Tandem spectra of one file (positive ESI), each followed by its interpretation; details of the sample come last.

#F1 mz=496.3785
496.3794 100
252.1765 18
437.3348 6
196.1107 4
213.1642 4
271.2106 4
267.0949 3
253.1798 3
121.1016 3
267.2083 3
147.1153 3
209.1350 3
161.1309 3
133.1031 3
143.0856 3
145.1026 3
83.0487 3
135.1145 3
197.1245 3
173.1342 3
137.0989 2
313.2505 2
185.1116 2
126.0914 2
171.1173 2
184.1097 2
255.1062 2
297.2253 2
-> Tentative composition C32H50NO3+. This scan alone may not settle the call. Retention 9.8 min.

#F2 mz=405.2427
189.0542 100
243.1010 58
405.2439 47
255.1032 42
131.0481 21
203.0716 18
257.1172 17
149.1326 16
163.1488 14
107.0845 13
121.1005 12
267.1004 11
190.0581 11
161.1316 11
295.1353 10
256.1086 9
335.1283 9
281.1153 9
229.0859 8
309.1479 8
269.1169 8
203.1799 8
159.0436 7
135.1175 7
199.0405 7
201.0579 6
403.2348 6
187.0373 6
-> Fragments with one fitting formula: 149.1326 C11H17+, 121.1005 C9H13+. Retention 9.5 min.

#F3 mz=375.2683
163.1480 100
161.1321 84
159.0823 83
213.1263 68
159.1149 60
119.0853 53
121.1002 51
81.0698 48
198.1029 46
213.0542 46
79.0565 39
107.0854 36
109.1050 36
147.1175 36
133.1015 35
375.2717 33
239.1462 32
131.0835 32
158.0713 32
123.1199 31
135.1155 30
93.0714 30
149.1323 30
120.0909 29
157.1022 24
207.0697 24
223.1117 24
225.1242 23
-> Fragments with one fitting formula: 163.1480 C12H19+, 161.1321 C12H17+, 158.0713 C9H8N3+, 149.1323 C11H17+, 133.1015 C10H13+, 119.0853 C9H11+, 107.0854 C8H11+, 81.0698 C6H9+. Retention 9.8 min.

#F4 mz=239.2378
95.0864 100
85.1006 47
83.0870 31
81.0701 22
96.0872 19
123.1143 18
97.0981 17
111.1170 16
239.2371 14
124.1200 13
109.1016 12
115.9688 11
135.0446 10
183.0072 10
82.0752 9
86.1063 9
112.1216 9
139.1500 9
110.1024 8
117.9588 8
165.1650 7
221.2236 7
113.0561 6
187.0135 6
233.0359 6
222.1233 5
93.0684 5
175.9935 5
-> Likely formula C16H32O2 ([M+H-H2O]+, ion C16H31O+). This scan alone may not settle the call. Confidence 0.85. Retention 9.9 min.
Peak formulas, by exact mass: 81.0701: C6H9+; 85.1006: C6H13+; 95.0864: C7H11+; 109.1016: C8H13+; 111.1170: C8H15+; 239.2371: C16H31O+ precursor
Chance of each structure for C16H32O2 [M+H-H2O]+: 0.42 Palmitic acid, CCCCCCCCCCCCCCCC(=O)O; 0.03 2,3-dimethyltetradecanoic acid, CCCCCCCCCCCC(C)C(C)C(=O)O; 0.55 something else

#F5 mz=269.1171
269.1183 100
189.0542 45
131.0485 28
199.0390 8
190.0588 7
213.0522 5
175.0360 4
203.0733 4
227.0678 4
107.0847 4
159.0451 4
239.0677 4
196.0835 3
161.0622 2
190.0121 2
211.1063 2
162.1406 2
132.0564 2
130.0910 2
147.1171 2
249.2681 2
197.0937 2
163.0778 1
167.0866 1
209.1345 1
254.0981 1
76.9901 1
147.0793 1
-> Tentative composition C17H17O3+. This scan alone may not settle the call. Confidence 0.85. Retention 9.8 min.
Peak formulas, by exact mass: 107.0847: C8H11+; 131.0485: C9H7O+; 189.0542: C11H9O3+ loss of C6H8; 199.0390: C12H7O3+ loss of C5H10; 269.1183: C17H17O3+ precursor

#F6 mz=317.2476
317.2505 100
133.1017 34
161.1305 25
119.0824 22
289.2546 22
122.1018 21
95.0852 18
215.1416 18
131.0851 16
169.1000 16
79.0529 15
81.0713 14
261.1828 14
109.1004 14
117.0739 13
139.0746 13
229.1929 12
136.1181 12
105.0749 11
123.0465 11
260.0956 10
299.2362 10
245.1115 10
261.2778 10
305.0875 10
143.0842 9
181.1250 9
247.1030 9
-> Losses from the precursor: H2O to 299.2362. Fragments with one fitting formula: 133.1017 C10H13+, 131.0851 C10H11+, 95.0852 C7H11+. Retention 9.6 min.

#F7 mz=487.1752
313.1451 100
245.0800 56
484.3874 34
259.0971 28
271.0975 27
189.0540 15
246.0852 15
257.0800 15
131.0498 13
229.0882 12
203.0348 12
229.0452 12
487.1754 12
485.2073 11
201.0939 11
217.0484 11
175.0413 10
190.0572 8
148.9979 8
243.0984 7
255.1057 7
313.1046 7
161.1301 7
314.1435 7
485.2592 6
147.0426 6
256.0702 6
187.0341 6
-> Composition C29H27O7+; not identified further. This scan alone may not settle the call. Retention 9.5 min.

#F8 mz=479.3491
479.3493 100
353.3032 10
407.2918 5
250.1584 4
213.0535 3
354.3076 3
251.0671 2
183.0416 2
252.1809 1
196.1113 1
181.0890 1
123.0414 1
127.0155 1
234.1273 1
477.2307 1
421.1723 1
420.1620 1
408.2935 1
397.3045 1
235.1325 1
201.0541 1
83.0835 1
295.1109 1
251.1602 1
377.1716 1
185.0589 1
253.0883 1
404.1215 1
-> Tentative composition C30H48NaO3+. This scan alone may not settle the call. Confidence 0.78. Retention 9.6 min.
Peak formulas, by exact mass: 123.0414: C5H8NaO2+; 127.0155: C7H4NaO+; 183.0416: C10H8NaO2+; 185.0589: C12H9O2+; 235.1325: C14H19O3+; 353.3032: C20H42NaO3+; 407.2918: C26H40NaO2+ loss of C4H8O; 479.3493: C30H48NaO3+ precursor
Chance of each structure for C30H48O3 [M+Na]+: 0.07 Testosterone undecanoate, CCCCCCCCCCC(=O)OC1CCC2C3CCC4=CC(=O)CCC4(C)C3CCC12C; 0.05 Nandrolone laurate, CCCCCCCCCCCC(=O)OC1CCC2C3CCC4=CC(=O)CCC4C3CCC12C; 0.88 something else

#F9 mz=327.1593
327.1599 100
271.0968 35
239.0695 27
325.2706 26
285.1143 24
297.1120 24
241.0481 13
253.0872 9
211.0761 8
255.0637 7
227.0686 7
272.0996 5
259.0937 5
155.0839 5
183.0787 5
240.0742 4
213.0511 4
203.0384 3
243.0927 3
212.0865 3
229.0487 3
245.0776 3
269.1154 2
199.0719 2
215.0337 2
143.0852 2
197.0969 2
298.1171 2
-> Composition C20H23O4+; not identified further. This scan alone may not settle the call. Retention 9.6 min.

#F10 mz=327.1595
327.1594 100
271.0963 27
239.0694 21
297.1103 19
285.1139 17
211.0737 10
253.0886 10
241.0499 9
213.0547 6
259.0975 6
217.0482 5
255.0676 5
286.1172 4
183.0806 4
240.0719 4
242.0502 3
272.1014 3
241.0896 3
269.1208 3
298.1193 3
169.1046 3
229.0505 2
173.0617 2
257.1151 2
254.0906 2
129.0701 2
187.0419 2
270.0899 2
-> Composition C20H23O4+; not identified further. This scan alone may not settle the call. Retention 9.9 min.

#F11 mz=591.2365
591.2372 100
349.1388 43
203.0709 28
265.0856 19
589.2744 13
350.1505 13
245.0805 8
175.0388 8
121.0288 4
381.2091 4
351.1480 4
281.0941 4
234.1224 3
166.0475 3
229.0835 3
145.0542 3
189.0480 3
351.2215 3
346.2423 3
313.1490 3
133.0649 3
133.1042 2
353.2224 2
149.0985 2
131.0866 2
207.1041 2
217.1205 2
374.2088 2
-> Tentative composition C35H36NaO7+. Confidence 0.68. Retention 9.6 min.
Peak formulas, by exact mass: 121.0288: C7H5O2+; 133.0649: C9H9O+; 175.0388: C10H7O3+; 203.0709: C12H11O3+; 217.1205: C12H18NaO2+; 229.0835: C12H14NaO3+; 245.0805: C14H13O4+; 265.0856: C17H13O3+; 281.0941: C19H14NaO+; 350.1505: C22H22O4+•; 591.2372: C35H36NaO7+ precursor

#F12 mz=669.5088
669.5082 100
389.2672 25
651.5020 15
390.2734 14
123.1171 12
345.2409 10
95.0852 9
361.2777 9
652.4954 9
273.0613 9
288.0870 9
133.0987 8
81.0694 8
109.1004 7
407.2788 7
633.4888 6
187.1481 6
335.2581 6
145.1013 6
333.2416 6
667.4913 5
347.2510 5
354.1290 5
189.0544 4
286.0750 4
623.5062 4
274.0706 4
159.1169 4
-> Tentative composition C42H69O6+. Confidence 0.86. Retention 9.6 min.
Peak formulas, by exact mass: 81.0694: C6H9+; 95.0852: C7H11+; 109.1004: C8H13+; 123.1171: C9H15+; 145.1013: C11H13+; 159.1169: C12H15+; 187.1481: C14H19+; 189.0544: C11H9O3+; 333.2416: C21H33O3+; 335.2581: C21H35O3+; 345.2409: C22H33O3+; 389.2672: C24H37O4+; 407.2788: C24H39O5+; 633.4888: C42H65O4+ loss of 2 H2O; 669.5082: C42H69O6+ precursor

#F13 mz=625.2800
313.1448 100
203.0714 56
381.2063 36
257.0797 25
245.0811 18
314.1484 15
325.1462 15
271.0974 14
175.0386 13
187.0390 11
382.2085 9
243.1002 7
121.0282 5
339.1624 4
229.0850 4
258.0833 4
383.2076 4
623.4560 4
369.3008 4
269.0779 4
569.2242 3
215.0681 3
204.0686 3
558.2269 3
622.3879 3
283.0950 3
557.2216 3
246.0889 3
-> Composition C38H41O8+; not identified further. Retention 9.5 min.

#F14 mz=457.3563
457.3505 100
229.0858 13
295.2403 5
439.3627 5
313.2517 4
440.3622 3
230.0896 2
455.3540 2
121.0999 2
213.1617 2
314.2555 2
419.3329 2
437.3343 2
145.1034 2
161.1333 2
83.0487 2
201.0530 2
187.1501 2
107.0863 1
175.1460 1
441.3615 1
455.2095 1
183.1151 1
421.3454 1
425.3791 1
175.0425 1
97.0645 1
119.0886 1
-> Fragments with one fitting formula: 97.0645 C6H9O+. Retention 9.5 min.

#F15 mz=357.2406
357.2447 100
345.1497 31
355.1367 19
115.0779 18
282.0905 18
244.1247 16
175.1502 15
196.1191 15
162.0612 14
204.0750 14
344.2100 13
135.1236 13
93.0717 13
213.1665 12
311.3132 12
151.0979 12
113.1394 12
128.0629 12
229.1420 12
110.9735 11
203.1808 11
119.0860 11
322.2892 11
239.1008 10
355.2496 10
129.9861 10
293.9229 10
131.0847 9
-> Fragments with one fitting formula: 151.0979 C7H11N4+, 119.0860 C9H11+. Retention 9.6 min.

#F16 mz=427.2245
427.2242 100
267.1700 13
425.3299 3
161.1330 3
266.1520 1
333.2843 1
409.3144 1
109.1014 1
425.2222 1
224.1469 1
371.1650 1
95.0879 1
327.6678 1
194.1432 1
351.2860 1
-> Fragments with one fitting formula: 161.1330 C12H17+, 109.1014 C8H13+. Retention 9.7 min.

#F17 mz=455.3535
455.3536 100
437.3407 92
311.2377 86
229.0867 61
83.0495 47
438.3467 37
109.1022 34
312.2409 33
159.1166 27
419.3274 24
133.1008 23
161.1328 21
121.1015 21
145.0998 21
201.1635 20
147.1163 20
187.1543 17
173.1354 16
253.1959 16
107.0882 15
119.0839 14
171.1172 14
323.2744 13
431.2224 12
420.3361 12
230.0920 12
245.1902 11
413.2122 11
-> Likely formula C30H46O3 ([M+H]+, ion C30H47O3+). Confidence 0.80. Retention 9.9 min.
Peak formulas, by exact mass: 83.0495: C5H7O+; 121.1015: C9H13+; 133.1008: C10H13+; 147.1163: C11H15+; 159.1166: C12H15+; 161.1328: C12H17+; 171.1172: C13H15+; 201.1635: C15H21+; 229.0867: C14H13O3+; 245.1902: C17H25O+; 253.1959: C19H25+; 311.2377: C22H31O+; 323.2744: C24H35+; 437.3407: C30H45O2+ loss of H2O; 455.3536: C30H47O3+ precursor

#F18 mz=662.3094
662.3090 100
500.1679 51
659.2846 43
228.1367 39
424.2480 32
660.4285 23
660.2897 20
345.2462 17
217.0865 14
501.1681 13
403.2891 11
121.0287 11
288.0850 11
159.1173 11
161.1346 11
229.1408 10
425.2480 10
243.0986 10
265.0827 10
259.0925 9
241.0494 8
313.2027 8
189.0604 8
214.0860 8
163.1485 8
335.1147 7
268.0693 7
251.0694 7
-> Fragments with one fitting formula: 163.1485 C12H19+, 159.1173 C12H15+. Retention 9.9 min.

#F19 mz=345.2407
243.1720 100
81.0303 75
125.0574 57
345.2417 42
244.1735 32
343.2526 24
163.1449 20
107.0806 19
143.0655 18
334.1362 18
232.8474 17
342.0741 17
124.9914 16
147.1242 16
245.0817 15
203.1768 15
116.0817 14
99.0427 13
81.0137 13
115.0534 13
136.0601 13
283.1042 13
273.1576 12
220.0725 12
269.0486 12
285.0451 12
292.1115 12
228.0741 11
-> Tentative composition C20H34NaO3+. Retention 9.7 min.

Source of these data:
Source: Citrus sinensis
Instrument: maXis 4G
Preparation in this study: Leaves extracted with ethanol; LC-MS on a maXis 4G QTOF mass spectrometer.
Method: maXis 4G LC-MS
Material: leaf
Extract: ethanol
Study: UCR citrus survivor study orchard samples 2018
